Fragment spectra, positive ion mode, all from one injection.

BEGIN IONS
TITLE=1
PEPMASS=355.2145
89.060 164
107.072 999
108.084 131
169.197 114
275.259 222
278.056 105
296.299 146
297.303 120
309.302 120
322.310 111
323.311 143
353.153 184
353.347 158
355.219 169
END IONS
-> Likely 2-(2-dodecoxyethoxy)ethyl hydrogen sulfate, CCCCCCCCCCCCOCCOCCOS(=O)(=O)O or a close isomer (C16H34O6S, [M+H]+). Class: Organic sulfuric acids and derivatives. This scan alone may not settle the call. (p = 0.71). Elutes at 6.0 min.
Assigned peaks: 89.060 C4H9O2+ | 107.072 C4H11O3+ | 169.197 C12H25+ | 275.259 C16H35O3+ (loss of SO3)
Chance of each structure for C16H34O6S [M+H]+: 2-(2-dodecoxyethoxy)ethyl hydrogen sulfate, CCCCCCCCCCCCOCCOCCOS(=O)(=O)O: 0.71 | something else: 0.29

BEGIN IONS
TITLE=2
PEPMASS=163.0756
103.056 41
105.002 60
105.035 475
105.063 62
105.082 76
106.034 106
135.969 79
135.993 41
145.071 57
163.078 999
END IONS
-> Candidate ion formulas, none certain: C10H11O2+ (33% of fragment height). Under C10H11O2+: fragments: 105.035 C7H5O+, 103.056 C8H7+. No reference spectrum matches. Elutes at 6.0 min.

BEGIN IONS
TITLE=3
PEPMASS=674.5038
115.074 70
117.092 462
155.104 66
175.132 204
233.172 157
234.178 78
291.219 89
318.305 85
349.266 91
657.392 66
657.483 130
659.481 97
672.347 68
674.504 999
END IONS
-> Tentatively PPG (11), CC(O)COC(C)COC(C)COC(C)COC(C)COC(C)COC(C)COC(C)COC(C)COC(C)COC(C)CO or a related isomer (C33H68O12, [M+NH4]+). Another ion of the same compound would help confirm this. (p = 0.56). Elutes at 5.3 min.
Assigned peaks: 115.074 C6H11O2+ | 117.092 C6H13O2+ | 175.132 C9H19O3+ | 233.172 C12H25O4+ | 291.219 C15H31O5+ | 657.483 C33H69O12+ (loss of NH3) | 674.504 C33H72NO12+ (precursor)

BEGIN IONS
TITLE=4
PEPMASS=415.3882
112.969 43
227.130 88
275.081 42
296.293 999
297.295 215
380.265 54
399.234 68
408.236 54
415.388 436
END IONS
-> Ion formula probably C24H51N2O3+. (p = 0.58). Elutes at 5.6 min.
Assigned peaks: 296.293 C19H38NO+ | 415.388 C24H51N2O3+ (precursor)
Chance of each structure for C24H51N2O3 [M]+: CCCCCCCCCCCCCCCC(=O)NCCC[N+](C)(C)CC(O)CO: 0.46 | something else: 0.54

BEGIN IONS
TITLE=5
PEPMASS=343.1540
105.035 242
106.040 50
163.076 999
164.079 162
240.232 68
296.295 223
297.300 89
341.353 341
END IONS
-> Likely Di(propylene glycol) dibenzoate, CC(COCC(C)OC(=O)c1ccccc1)OC(=O)c1ccccc1 or a close isomer (C20H22O5, [M+H]+). Class: Benzene and substituted derivatives. (p = 0.90). Elutes at 6.0 min.
Assigned peaks: 105.035 C7H5O+ | 163.076 C10H11O2+
Chance of each structure for C20H22O5 [M+H]+: Di(propylene glycol) dibenzoate, CC(COCC(C)OC(=O)c1ccccc1)OC(=O)c1ccccc1: 0.43 | 2-(2-benzoyloxypropoxy)propyl benzoate, CC(COC(=O)c1ccccc1)OCC(C)OC(=O)c1ccccc1: 0.17 | 2-(1-benzoyloxypropan-2-yloxy)propyl benzoate, CC(COC(=O)c1ccccc1)OC(C)COC(=O)c1ccccc1: 0.10 | 3-(3-benzoyloxypropoxy)propyl benzoate, O=C(OCCCOCCCOC(=O)c1ccccc1)c1ccccc1: 0.07 | something else: 0.23

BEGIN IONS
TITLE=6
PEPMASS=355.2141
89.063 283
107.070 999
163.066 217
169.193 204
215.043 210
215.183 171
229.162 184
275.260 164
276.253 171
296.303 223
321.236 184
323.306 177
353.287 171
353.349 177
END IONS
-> Ion formula probably C16H35O6S+. This scan alone may not settle the call. Much of the strong signal is not assigned to this ion. Elutes at 6.1 min.

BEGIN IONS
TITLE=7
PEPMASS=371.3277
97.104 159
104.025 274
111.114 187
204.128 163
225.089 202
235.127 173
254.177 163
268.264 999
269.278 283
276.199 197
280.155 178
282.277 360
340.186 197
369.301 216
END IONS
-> Ion formula probably C21H43N2O3+. This scan alone may not settle the call. Elutes at 5.8 min.

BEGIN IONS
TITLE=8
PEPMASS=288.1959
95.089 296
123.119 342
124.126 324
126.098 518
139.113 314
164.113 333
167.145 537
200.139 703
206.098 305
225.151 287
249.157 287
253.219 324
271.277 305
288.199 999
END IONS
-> Ion formula probably C18H26NO2+. This scan alone may not settle the call. Elutes at 5.3 min.

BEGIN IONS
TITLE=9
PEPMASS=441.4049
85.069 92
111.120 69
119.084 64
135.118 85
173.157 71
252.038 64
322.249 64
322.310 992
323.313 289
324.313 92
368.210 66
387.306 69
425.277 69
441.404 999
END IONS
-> Ion formula probably C26H53N2O3+. (p = 0.65). Elutes at 5.8 min.
Assigned peaks: 119.084 C9H11+ | 135.118 C10H15+ | 322.310 C21H40NO+ | 441.404 C26H53N2O3+ (precursor)
Chance of each structure for C26H53N2O3 [M]+: CCCCCCCCC=CCCCCCCCC(=O)NCCC[N+](C)(C)CC(O)CO: 0.20 | CCCCCCCCC=CCCCCCCCC(=O)NCCC[N+](C)(C)CCC(O)O: 0.04 | CCCCCCCCC=CCCCCCCCC(=O)NCCC[N+](C)(CCO)CCO: 0.04 | something else: 0.72

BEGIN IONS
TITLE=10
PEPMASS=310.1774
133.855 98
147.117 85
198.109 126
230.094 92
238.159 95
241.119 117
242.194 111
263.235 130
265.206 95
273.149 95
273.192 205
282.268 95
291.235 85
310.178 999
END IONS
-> Ion formula probably C18H25NNaO2+. Another ion of the same compound would help confirm this. Elutes at 5.6 min.

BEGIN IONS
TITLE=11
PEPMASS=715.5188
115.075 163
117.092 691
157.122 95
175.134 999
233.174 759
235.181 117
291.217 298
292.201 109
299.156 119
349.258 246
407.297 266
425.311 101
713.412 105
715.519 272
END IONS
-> [M+H]+ of C36H74O13; best candidate, uncertain: PPG (12), CC(O)COC(C)COC(C)COC(C)COC(C)COC(C)COC(C)COC(C)COC(C)COC(C)COC(C)COC(C)CO. Class: Organooxygen compounds. (p = 0.69). Elutes at 5.6 min.
Assigned peaks: 115.075 C6H11O2+ | 117.092 C6H13O2+ | 157.122 C9H17O2+ | 175.134 C9H19O3+ | 233.174 C12H25O4+ | 291.217 C15H31O5+ | 349.258 C18H37O6+ | 407.297 C21H43O7+ | 425.311 C21H45O8+ | 715.519 C36H75O13+ (precursor)
Chance of each structure for C36H74O13 [M+H]+: PPG (12), CC(O)COC(C)COC(C)COC(C)COC(C)COC(C)COC(C)COC(C)COC(C)COC(C)COC(C)COC(C)CO: 0.69 | something else: 0.31

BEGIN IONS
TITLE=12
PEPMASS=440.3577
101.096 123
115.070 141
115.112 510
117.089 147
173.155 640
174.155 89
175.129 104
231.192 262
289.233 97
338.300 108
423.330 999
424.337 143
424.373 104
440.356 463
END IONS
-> Ion formula probably C22H50NO7+. (p = 0.53). Elutes at 5.7 min.
Assigned peaks: 101.096 C6H13O+ | 115.112 C7H15O+ | 117.089 C6H13O2+ | 173.155 C10H21O2+ | 423.330 C22H47O7+ (loss of NH3) | 440.356 C22H50NO7+ (precursor)
Chance of each structure for C22H46O7 [M+NH4]+: CCCCOCC(C)OCC(C)OCC(C)OCC(C)OCC(C)OCC(C)O: 0.12 | something else: 0.88

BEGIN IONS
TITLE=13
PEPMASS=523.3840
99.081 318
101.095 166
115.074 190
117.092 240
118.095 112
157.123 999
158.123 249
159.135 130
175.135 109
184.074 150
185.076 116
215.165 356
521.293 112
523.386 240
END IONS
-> Likely formula C27H54O9 ([M+H]+, ion C27H55O9+). (p = 0.89). Elutes at 5.6 min.
Assigned peaks: 99.081 C6H11O+ | 101.095 C6H13O+ | 115.074 C6H11O2+ | 117.092 C6H13O2+ | 157.123 C9H17O2+ | 175.135 C9H19O3+ | 215.165 C12H23O3+ | 523.386 C27H55O9+ (precursor)
Chance of each structure for C27H54O9 [M+H]+: C=CCOCC(C)OCC(C)OCC(C)OCC(C)OCC(C)OCC(C)OCC(C)OCC(C)O (in silico): 0.14 | C=CCOC(C)COC(C)COC(C)COC(C)COC(C)COC(C)COC(C)COC(C)CO (in silico): 0.04 | something else: 0.82

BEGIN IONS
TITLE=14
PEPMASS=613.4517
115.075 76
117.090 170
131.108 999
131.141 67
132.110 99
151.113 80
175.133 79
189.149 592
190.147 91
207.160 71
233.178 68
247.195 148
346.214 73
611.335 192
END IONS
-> Likely formula C31H64O11 ([M+H]+, ion C31H65O11+). (p = 0.75). Elutes at 5.7 min.
Assigned peaks: 115.075 C6H11O2+ | 117.090 C6H13O2+ | 131.108 C7H15O2+ | 151.113 C10H15O+ | 175.133 C9H19O3+ | 189.149 C10H21O3+ | 207.160 C10H23O4+
Chance of each structure for C31H64O11 [M+H]+: COC(C)COC(C)COC(C)COC(C)COC(C)COC(C)COC(C)COC(C)COC(C)COC(C)CO: 0.38 | something else: 0.62

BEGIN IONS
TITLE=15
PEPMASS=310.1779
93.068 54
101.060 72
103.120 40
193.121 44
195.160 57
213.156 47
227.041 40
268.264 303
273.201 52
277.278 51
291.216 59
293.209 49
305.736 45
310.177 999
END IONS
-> Ion formula probably C18H25NNaO2+. Another ion of the same compound would help confirm this. Elutes at 5.3 min.

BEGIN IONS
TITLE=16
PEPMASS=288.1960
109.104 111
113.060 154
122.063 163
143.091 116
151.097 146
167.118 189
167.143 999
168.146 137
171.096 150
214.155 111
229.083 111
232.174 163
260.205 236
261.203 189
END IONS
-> Ion formula probably C18H26NO2+. Elutes at 5.6 min.

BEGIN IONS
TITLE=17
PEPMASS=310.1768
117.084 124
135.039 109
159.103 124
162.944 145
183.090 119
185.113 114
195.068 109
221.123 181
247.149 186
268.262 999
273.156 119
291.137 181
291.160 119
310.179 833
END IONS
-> Ion formula probably C18H25NNaO2+. Another ion of the same compound would help confirm this. Much of the strong signal is not assigned to this ion. Elutes at 5.3 min.

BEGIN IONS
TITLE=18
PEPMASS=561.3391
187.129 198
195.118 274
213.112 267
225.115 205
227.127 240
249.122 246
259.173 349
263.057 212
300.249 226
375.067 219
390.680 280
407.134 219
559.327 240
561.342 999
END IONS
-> Ion formula probably C27H54KO9+. Another ion of the same compound would help confirm this. Elutes at 5.7 min.

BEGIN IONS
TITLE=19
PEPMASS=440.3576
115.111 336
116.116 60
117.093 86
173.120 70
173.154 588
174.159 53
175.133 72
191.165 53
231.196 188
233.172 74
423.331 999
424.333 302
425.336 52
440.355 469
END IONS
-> Likely formula C22H46O7 ([M+NH4]+, ion C22H50NO7+). Class: Organooxygen compounds. This scan alone may not settle the call. (p = 0.90). Elutes at 5.6 min.
Assigned peaks: 115.111 C7H15O+ | 173.154 C10H21O2+ | 175.133 C9H19O3+ | 191.165 C10H23O3+ | 231.196 C13H27O3+ | 423.331 C22H47O7+ (loss of NH3) | 440.355 C22H50NO7+ (precursor)
Chance of each structure for C22H46O7 [M+NH4]+: CCCCOCC(C)OCC(C)OCC(C)OCC(C)OCC(C)OCC(C)O: 0.38 | CCCCOC(C)COC(C)COC(C)COC(C)COC(C)COC(C)CO: 0.16 | CC(C)COC(C)COC(C)COC(C)COC(C)COC(C)COC(C)CO: 0.08 | something else: 0.38

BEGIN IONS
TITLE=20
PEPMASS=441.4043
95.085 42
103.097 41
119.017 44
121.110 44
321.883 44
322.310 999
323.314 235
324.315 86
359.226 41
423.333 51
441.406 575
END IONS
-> Ion formula probably C26H53N2O3+. (p = 0.58). Elutes at 5.7 min.
Assigned peaks: 95.085 C7H11+ | 322.310 C21H40NO+ | 441.406 C26H53N2O3+ (precursor)
Chance of each structure for C26H53N2O3 [M]+: CCCCCCCCC=CCCCCCCCC(=O)NCCC[N+](C)(C)CC(O)CO: 0.19 | something else: 0.81

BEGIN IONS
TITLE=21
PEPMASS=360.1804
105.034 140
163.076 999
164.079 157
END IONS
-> The ion is C20H26NO5+. This scan alone may not settle the call. (p = 0.95). Elutes at 6.1 min.
Assigned peaks: 105.034 C7H5O+ | 163.076 C10H11O2+

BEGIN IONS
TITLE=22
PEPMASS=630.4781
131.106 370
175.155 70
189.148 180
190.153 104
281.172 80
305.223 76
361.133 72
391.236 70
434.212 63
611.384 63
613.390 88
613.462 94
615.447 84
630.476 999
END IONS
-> Ion formula probably C31H68NO11+. Another ion of the same compound would help confirm this. (p = 0.74). Elutes at 5.7 min.
Assigned peaks: 131.106 C7H15O2+ | 189.148 C10H21O3+ | 281.172 C16H25O4+ | 305.223 C23H29+ | 630.476 C31H68NO11+ (precursor)

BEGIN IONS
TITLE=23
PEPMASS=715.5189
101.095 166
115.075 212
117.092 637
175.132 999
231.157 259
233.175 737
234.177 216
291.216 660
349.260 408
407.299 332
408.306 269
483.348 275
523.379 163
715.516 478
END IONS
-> [M+H]+ of C36H74O13, probably PPG (12), CC(O)COC(C)COC(C)COC(C)COC(C)COC(C)COC(C)COC(C)COC(C)COC(C)COC(C)COC(C)CO. Class: Organooxygen compounds. (p = 0.83). Elutes at 5.6 min.
Assigned peaks: 101.095 C6H13O+ | 115.075 C6H11O2+ | 117.092 C6H13O2+ | 175.132 C9H19O3+ | 231.157 C12H23O4+ | 233.175 C12H25O4+ | 291.216 C15H31O5+ | 349.260 C18H37O6+ | 407.299 C21H43O7+ | 483.348 C24H51O9+ | 523.379 C27H55O9+ | 715.516 C36H75O13+ (precursor)
Chance of each structure for C36H74O13 [M+H]+: PPG (12), CC(O)COC(C)COC(C)COC(C)COC(C)COC(C)COC(C)COC(C)COC(C)COC(C)COC(C)COC(C)CO: 0.83 | something else: 0.17

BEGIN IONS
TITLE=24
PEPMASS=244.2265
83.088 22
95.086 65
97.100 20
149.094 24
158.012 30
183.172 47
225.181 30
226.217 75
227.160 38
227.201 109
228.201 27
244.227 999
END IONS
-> Tentatively N-lauroylethanolamine, CCCCCCCCCCCC(=O)NCCO or a related isomer (C14H29NO2, [M+H]+). (p = 0.60). Elutes at 5.3 min.
Assigned peaks: 95.086 C7H11+ | 97.100 C7H13+ | 226.217 C14H28NO+ (loss of H2O) | 227.201 C14H27O2+ (loss of NH3) | 244.227 C14H30NO2+ (precursor)
Chance of each structure for C14H29NO2 [M+H]+: N-lauroylethanolamine, CCCCCCCCCCCC(=O)NCCO: 0.60 | 2-aminoethyl dodecanoate, CCCCCCCCCCCC(=O)OCCN: 0.08 | something else: 0.32

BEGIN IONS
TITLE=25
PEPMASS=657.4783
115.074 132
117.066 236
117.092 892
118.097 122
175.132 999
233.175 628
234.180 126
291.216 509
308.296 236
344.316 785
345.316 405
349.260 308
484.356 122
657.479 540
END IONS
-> [M+H]+ of C33H68O12, probably PPG (11), CC(O)COC(C)COC(C)COC(C)COC(C)COC(C)COC(C)COC(C)COC(C)COC(C)COC(C)CO. This scan alone may not settle the call. (p = 0.77). Elutes at 5.3 min.
Assigned peaks: 115.074 C6H11O2+ | 117.092 C6H13O2+ | 175.132 C9H19O3+ | 233.175 C12H25O4+ | 291.216 C15H31O5+ | 345.316 C24H41O+ | 349.260 C18H37O6+ | 657.479 C33H69O12+ (precursor)
Chance of each structure for C33H68O12 [M+H]+: PPG (11), CC(O)COC(C)COC(C)COC(C)COC(C)COC(C)COC(C)COC(C)COC(C)COC(C)COC(C)CO: 0.77 | something else: 0.23

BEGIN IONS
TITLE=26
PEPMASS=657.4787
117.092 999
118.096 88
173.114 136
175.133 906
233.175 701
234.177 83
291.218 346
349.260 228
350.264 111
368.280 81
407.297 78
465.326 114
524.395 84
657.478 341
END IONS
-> [M+H]+ of C33H68O12, probably PPG (11), CC(O)COC(C)COC(C)COC(C)COC(C)COC(C)COC(C)COC(C)COC(C)COC(C)COC(C)CO. Class: Organooxygen compounds. (p = 0.76). Elutes at 5.3 min.
Assigned peaks: 117.092 C6H13O2+ | 175.133 C9H19O3+ | 233.175 C12H25O4+ | 291.218 C15H31O5+ | 349.260 C18H37O6+ | 407.297 C21H43O7+ | 657.478 C33H69O12+ (precursor)
Chance of each structure for C33H68O12 [M+H]+: PPG (11), CC(O)COC(C)COC(C)COC(C)COC(C)COC(C)COC(C)COC(C)COC(C)COC(C)COC(C)CO: 0.76 | something else: 0.24

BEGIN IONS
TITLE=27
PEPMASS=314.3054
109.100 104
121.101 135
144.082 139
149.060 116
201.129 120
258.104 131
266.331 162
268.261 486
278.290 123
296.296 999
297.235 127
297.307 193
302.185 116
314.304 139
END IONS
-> Ion formula probably C19H40NO2+. (p = 0.87). Elutes at 5.7 min.
Assigned peaks: 109.100 C8H13+ | 121.101 C9H13+ | 268.261 C17H34NO+ (loss of C2H6O) | 296.296 C19H38NO+ (loss of H2O) | 314.304 C19H40NO2+ (precursor)

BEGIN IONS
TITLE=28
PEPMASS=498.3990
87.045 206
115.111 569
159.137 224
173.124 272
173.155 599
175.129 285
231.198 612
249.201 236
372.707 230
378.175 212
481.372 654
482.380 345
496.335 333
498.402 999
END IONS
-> The ion is C25H56NO8+. This scan alone may not settle the call. Elutes at 5.9 min.

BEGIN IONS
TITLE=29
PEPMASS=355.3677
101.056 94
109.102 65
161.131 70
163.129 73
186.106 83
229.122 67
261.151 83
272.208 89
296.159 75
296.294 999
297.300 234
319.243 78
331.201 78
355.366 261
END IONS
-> Ion formula probably C22H47N2O+. (p = 0.58). Elutes at 5.9 min.
Assigned peaks: 109.102 C8H13+ | 161.131 C12H17+ | 296.294 C19H38NO+ (loss of C3H9N) | 355.366 C22H47N2O+ (precursor)
Chance of each structure for C22H47N2O [M]+: 3-(hexadecanoylamino)propyl-trimethylazanium, CCCCCCCCCCCCCCCC(=O)NCCC[N+](C)(C)C: 0.29 | something else: 0.71

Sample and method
Source: Homo sapiens
Instrument: maXis
Method: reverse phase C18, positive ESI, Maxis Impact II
Clinical group: healthy
Material: skin swab, armpit
Time: Week 10
Data set: Lululemon clothes study
